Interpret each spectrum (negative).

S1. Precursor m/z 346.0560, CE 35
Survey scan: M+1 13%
- VS (above 50% of base peak): 78.9587 [O3P-]
- S (15-50%): 96.9691 [H2O4P-] 346.0552 [C10H13N5O7P- (precursor)]
- M (4-15%): 51.0351 51.0812 55.9957 85.9105 91.8776 110.8988 134.0469 [C5H4N5-] 205.1887
Assignment: C10H13N5O7P-; most likely C10H14N5O7P as [M-H]-. No structure assigned. Estimated probability 0.73. RT 407 s.
Candidates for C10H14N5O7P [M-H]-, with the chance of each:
2'-Deoxyguanosine 5'-monophosphate, Nc1nc(O)c2ncn(C3CC(O)C(COP(=O)(O)O)O3)c2n1 0.16
adenosine 5'-monophosphate, Nc1ncnc2c1ncn2C1OC(COP(=O)(O)O)C(O)C1O 0.15
Zidovudine monophosphate, Cc1cn(C2CC(N=[N+]=[N-])C(COP(=O)(O)O)O2)c(=O)nc1O 0.07
none of these 0.62

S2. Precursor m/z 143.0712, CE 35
- VS (above 50% of base peak): 59.0135 [C2H3O2- (loss of C5H8O)]
Assignment: C7H11O3-; most likely C7H12O3 as [M-H]-. No structure assigned. Estimated probability 0.70. The spectrum may be mixed. RT 407 s.

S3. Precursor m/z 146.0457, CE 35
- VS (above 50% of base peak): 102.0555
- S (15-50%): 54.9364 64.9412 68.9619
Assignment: Tentative composition C5H8NO4-. RT 407 s.

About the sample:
Species: Vibrio cholerae
Acquired on: Thermo Fusion Orbitrap
Study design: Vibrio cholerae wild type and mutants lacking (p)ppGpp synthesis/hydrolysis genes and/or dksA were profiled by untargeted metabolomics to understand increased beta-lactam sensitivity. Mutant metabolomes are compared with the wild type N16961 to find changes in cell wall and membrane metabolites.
Method: hilic neg
Strain: N16961 background
Material: bacterial cells
Run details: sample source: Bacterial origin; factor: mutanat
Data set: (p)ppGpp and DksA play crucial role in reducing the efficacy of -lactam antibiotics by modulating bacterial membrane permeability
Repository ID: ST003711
